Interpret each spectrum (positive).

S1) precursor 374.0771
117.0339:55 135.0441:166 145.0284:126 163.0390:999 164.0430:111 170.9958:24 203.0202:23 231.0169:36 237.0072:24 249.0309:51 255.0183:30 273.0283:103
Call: Unassigned. Eluted at 2.1 min.

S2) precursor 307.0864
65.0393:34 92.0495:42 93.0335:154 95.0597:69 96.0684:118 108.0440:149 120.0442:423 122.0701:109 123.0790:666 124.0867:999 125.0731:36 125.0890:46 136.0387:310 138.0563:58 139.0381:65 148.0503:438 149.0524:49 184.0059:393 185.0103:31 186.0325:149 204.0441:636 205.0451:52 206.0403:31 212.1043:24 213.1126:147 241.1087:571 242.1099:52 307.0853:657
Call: [M+H]+ of C13H14N4O3S, probably Cc1cc(C)nc(NS(=O)(=O)c2ccc(NC=O)cc2)n1. Class: Benzene and substituted derivatives. Eluted at 2.6 min.
Ranked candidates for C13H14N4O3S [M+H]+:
  Cc1cc(C)nc(NS(=O)(=O)c2ccc(NC=O)cc2)n1 (72%)
  other (28%)
Peak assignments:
  m/z 307.0853 C13H15N4O3S+ (precursor)
  m/z 241.1087 C13H13N4O+ (H2O2S lost)
  m/z 213.1126 C12H13N4+ (CH2O3S lost)
  m/z 204.0441 C6H10N3O3S+ (C7H5N lost)
  m/z 186.0325 C6H8N3O2S+ (C7H7NO lost)
  m/z 184.0059 C7H6NO3S+ (C6H9N3 lost)
  m/z 148.0503 C7H6N3O+ (C6H9NO2S lost)
  m/z 139.0381 C7H7O3+ (C6H8N4S lost)
  m/z 136.0387 C7H6NO2+ (C6H9N3OS lost)
  m/z 124.0867 C6H10N3+ (C7H5NO3S lost)
  m/z 123.0790 C6H9N3+•
  m/z 120.0442 C7H6NO+ (C6H9N3O2S lost)
  m/z 108.0440 C6H6NO+ (C7H9N3O2S lost)
  m/z 95.0597 C5H7N2+
  m/z 93.0335 C6H5O+
  m/z 92.0495 C6H6N+

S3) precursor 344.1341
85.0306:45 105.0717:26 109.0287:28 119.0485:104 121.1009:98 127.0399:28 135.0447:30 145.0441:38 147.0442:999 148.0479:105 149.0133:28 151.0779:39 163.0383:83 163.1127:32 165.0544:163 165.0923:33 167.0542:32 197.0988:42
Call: [M+NH4]+ of C15H18O8; a weak lead is Coumaroyl Hexoside, O=C(C=Cc1ccc(O)cc1)OC1OC(CO)C(O)C(O)C1O or something close to it. Eluted at 1.9 min.
Ranked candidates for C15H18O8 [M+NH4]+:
  Coumaroyl Hexoside, O=C(C=Cc1ccc(O)cc1)OC1OC(CO)C(O)C(O)C1O (55%)
  O=C(C=Cc1ccccc1O)OC1OC(CO)C(O)C(O)C1O (5%)
  O=C(C=Cc1ccc(O)cc1)OCC1OC(O)C(O)C(O)C1O (4%)
  O=C(O)C=Cc1ccc(OC2OC(CO)C(O)C(O)C2O)cc1 (4%)
  other (32%)
Peak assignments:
  m/z 165.0544 C9H9O3+ (C6H13NO5 lost)
  m/z 163.0383 C9H7O3+ (C6H15NO5 lost)
  m/z 147.0442 C9H7O2+ (C6H15NO6 lost)
  m/z 121.1009 C9H13+
  m/z 119.0485 C8H7O+

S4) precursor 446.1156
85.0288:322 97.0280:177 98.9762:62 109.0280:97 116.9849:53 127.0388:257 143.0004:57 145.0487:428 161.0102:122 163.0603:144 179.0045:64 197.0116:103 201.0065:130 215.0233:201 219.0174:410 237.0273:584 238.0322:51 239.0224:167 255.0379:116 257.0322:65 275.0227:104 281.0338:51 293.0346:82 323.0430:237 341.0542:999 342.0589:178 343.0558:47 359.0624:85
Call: By mass alone: 163.0603 C6H11O5+, 127.0388 C6H7O3+, 109.0280 C6H5O2+, 97.0280 C5H5O2+, 85.0288 C4H5O2+. Eluted at 2.2 min.

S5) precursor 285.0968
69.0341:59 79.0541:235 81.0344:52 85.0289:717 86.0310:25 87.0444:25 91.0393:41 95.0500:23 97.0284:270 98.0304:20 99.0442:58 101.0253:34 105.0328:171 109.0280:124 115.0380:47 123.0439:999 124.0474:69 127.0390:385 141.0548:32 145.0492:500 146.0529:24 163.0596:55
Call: Likely Benzoyl-beta-D-glucoside, O=C(OC1OC(CO)C(O)C(O)C1O)c1ccccc1 or a close isomer (C13H16O7, [M+H]+). Eluted at 2.2 min.
Ranked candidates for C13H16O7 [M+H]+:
  Benzoyl-beta-D-glucoside, O=C(OC1OC(CO)C(O)C(O)C1O)c1ccccc1 (75%)
  other (25%)
Peak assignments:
  m/z 163.0596 C6H11O5+ (C7H6O2 lost)
  m/z 145.0492 C6H9O4+ (C7H8O3 lost)
  m/z 127.0390 C6H7O3+ (C7H10O4 lost)
  m/z 123.0439 C7H7O2+ (C6H10O5 lost)
  m/z 115.0380 C5H7O3+ (C8H10O4 lost)
  m/z 109.0280 C6H5O2+ (C7H12O5 lost)
  m/z 105.0328 C7H5O+ (C6H12O6 lost)
  m/z 99.0442 C5H7O2+ (C8H10O5 lost)
  m/z 97.0284 C5H5O2+ (C8H12O5 lost)
  m/z 91.0393 C3H7O3+ (C10H10O4 lost)
  m/z 85.0289 C4H5O2+
  m/z 81.0344 C5H5O+
  m/z 79.0541 C6H7+
  m/z 69.0341 C4H5O+

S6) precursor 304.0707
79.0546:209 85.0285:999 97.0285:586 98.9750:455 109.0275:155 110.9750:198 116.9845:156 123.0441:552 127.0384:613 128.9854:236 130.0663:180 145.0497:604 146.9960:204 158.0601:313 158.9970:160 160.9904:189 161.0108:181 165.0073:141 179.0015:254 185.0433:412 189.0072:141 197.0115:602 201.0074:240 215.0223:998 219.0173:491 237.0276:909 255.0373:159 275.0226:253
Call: Likely metal adduct ion. Eluted at 2.2 min.

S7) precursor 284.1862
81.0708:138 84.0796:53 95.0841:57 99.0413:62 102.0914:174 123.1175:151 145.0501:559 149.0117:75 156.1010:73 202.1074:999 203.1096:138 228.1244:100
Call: Mass differences fit C4H8 to 228.1244. By mass alone: 102.0914 C5H12NO+. Eluted at 3.0 min.

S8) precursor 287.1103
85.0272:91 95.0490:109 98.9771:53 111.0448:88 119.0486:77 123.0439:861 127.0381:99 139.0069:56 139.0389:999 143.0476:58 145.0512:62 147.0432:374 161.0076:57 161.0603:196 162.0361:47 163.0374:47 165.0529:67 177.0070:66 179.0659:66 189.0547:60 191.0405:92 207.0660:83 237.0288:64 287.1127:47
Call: By mass alone: 145.0512 C7H5N4+, 123.0439 C7H7O2+, 119.0486 C8H7O+, 95.0490 C6H7O+. Eluted at 1.7 min.

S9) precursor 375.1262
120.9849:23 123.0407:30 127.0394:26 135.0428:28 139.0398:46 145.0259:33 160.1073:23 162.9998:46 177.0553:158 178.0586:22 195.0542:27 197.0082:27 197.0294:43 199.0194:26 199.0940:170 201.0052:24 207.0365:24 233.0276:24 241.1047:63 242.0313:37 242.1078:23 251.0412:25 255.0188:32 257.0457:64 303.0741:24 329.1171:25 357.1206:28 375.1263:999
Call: Ion C14H24NaO10+, likely [M+Na]+ of C14H24O10; structure open. A better scan would help confirm this. Eluted at 2.6 min.
Peak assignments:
  m/z 375.1263 C14H24NaO10+ (precursor)
  m/z 241.1047 C10H18NaO5+ (C4H6O5 lost)
  m/z 233.0276 C6H10NaO8+ (C8H14O2 lost)
  m/z 199.0940 C8H16NaO4+ (C6H8O6 lost)
  m/z 197.0294 C5H9O8+ (C9H15NaO2 lost)
  m/z 197.0082 C8H5O6+ (C6H19NaO4 lost)
  m/z 177.0553 C10H9O3+ (C4H15NaO7 lost)
  m/z 139.0398 C7H7O3+
  m/z 127.0394 C6H7O3+
  m/z 123.0407 C5H8NaO2+

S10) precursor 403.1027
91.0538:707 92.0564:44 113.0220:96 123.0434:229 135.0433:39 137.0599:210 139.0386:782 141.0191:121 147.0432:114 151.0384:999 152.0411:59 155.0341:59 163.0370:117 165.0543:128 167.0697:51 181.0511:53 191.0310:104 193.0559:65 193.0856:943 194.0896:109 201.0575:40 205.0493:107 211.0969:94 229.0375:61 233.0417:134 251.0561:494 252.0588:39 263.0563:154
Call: Ion C20H19O9+, likely [M+H]+ of C20H18O9; structure open. Eluted at 2.9 min.
Ranked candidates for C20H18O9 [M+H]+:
  O=C1COC(Cc2c(O)cc(O)c3c2OC(c2ccc(O)c(O)c2)C(O)C3)=C1O (43%)
  O=C1COC(Cc2c(O)cc3c(c2O)CC(O)C(c2ccc(O)c(O)c2)O3)=C1O (18%)
  other (39%)
Peak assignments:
  m/z 205.0493 C11H9O4+ (C9H10O5 lost)
  m/z 193.0856 C11H13O3+
  m/z 167.0697 C9H11O3+
  m/z 165.0543 C9H9O3+
  m/z 155.0341 C7H7O4+
  m/z 151.0384 C8H7O3+
  m/z 147.0432 C9H7O2+
  m/z 141.0191 C6H5O4+
  m/z 139.0386 C7H7O3+
  m/z 137.0599 C8H9O2+
  m/z 123.0434 C7H7O2+
  m/z 91.0538 C7H7+

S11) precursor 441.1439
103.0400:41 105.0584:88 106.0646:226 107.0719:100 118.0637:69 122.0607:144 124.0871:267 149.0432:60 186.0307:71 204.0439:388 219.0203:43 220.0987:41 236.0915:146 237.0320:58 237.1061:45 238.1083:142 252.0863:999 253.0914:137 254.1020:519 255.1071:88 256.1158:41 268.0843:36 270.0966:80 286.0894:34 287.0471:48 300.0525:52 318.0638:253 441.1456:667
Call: By mass alone: 124.0871 C6H10N3+, 106.0646 C7H8N+. Eluted at 1.9 min.

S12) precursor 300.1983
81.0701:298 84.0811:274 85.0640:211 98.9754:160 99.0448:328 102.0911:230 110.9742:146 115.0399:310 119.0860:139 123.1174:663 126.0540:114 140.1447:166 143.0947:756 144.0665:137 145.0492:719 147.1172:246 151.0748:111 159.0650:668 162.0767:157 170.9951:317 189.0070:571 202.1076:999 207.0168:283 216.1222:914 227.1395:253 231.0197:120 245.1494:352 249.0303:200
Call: By mass alone: 102.0911 C5H12NO+, 84.0811 C5H10N+, 81.0701 C6H9+. Eluted at 2.8 min.

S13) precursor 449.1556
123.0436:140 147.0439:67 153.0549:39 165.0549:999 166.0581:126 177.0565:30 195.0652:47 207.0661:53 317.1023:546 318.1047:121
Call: Ranked ion formulas (unconfirmed): C21H25N2O9+ 0.90. If right, neutral C21H24N2O9, [M+H]+. If C21H25N2O9+: assigned ions: 317.1023 C17H17O6+, 195.0652 C10H11O4+, 165.0549 C9H9O3+, 147.0439 C9H7O2+, 123.0436 C7H7O2+. Eluted at 2.5 min.

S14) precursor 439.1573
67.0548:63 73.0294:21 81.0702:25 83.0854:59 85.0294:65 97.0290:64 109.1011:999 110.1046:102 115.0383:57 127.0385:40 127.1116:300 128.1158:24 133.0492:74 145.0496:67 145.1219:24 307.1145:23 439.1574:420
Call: Tentative composition C19H28NaO10+. This ion alone may not settle the call. Eluted at 2.9 min.
Peak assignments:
  m/z 439.1574 C19H28NaO10+ (precursor)
  m/z 145.0496 C6H9O4+
  m/z 133.0492 C5H9O4+
  m/z 127.1116 C8H15O+
  m/z 127.0385 C6H7O3+
  m/z 115.0383 C5H7O3+
  m/z 109.1011 C8H13+
  m/z 97.0290 C5H5O2+
  m/z 83.0854 C6H11+
  m/z 67.0548 C5H7+

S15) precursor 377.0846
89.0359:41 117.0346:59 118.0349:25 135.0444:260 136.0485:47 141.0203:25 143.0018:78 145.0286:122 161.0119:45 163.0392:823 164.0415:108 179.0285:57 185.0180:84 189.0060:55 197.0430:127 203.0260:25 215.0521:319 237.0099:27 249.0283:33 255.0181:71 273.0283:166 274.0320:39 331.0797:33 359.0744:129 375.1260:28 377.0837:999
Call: [M+Na]+ of C16H18O9; best candidate, uncertain: Chlorogenic Acid, O=C(C=Cc1ccc(O)c(O)c1)OC1CC(O)(C(=O)O)CC(O)C1O. Eluted at 2.1 min.
Ranked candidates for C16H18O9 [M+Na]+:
  Chlorogenic Acid, O=C(C=Cc1ccc(O)c(O)c1)OC1CC(O)(C(=O)O)CC(O)C1O (55%)
  Cryptochlorogenic acid, O=C(C=Cc1ccc(O)c(O)c1)OC1C(O)CC(O)(C(=O)O)CC1O (13%)
  1-Caffeoylquinic acid, O=C(C=Cc1ccc(O)c(O)c1)OC1(C(=O)O)CC(O)C(O)C(O)C1 (5%)
  other (27%)
Peak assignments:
  m/z 377.0837 C16H18NaO9+ (precursor)
  m/z 359.0744 C16H16NaO8+ (H2O lost)
  m/z 215.0521 C7H12NaO6+ (C9H6O3 lost)
  m/z 163.0392 C9H7O3+
  m/z 145.0286 C9H5O2+
  m/z 135.0444 C8H7O2+

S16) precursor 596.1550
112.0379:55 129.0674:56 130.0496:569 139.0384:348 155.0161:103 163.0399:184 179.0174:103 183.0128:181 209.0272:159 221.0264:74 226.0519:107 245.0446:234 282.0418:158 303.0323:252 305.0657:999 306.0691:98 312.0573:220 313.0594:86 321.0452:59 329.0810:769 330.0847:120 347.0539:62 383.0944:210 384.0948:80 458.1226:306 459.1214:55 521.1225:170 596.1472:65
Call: Mass differences fit C2H5NO2 to 521.1225. By mass alone: 139.0384 C7H7O3+, 130.0496 C5H8NO3+. Eluted at 2.6 min.

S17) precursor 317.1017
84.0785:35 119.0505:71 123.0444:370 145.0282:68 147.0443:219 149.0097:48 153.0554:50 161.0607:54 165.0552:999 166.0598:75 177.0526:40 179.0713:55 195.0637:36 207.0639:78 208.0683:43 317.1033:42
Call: Ion C17H17O6+, likely [M+H]+ of C17H16O6; structure open. A better scan would help confirm this. Eluted at 2.5 min.
Peak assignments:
  m/z 317.1033 C17H17O6+ (precursor)
  m/z 165.0552 C9H9O3+ (C8H8O3 lost)
  m/z 153.0554 C8H9O3+ (C9H8O3 lost)
  m/z 147.0443 C9H7O2+ (C8H10O4 lost)
  m/z 145.0282 C9H5O2+ (C8H12O4 lost)
  m/z 123.0444 C7H7O2+ (C10H10O4 lost)

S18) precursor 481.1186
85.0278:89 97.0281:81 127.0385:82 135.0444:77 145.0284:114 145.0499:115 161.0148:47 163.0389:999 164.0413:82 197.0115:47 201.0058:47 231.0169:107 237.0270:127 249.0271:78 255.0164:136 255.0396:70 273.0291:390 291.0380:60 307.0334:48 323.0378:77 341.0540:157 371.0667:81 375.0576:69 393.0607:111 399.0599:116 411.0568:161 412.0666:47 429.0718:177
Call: By mass alone: 145.0499 C6H9O4+, 127.0385 C6H7O3+, 97.0281 C5H5O2+. Eluted at 2.1 min.

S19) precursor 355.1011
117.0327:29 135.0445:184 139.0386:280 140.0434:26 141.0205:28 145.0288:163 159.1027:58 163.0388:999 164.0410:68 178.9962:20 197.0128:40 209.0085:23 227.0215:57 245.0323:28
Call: [M+H]+ of C16H18O9, probably Chlorogenic Acid, O=C(C=Cc1ccc(O)c(O)c1)OC1CC(O)(C(=O)O)CC(O)C1O. Class: Cinnamic acids and derivatives. Eluted at 2.6 min.
Ranked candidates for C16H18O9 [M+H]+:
  Chlorogenic Acid, O=C(C=Cc1ccc(O)c(O)c1)OC1CC(O)(C(=O)O)CC(O)C1O (83%)
  Cryptochlorogenic acid, O=C(C=Cc1ccc(O)c(O)c1)OC1C(O)CC(O)(C(=O)O)CC1O (4%)
  other (13%)
Peak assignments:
  m/z 163.0388 C9H7O3+ caffeoyl acylium
  m/z 145.0288 C9H5O2+
  m/z 139.0386 C7H7O3+
  m/z 135.0445 C8H7O2+

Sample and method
Source given for the study: food metagenome
Mass spectrometer: maXis
Sample: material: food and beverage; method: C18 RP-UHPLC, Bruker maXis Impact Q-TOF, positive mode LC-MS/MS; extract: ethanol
Data set: Global Foodomics dataset 3500
Accession: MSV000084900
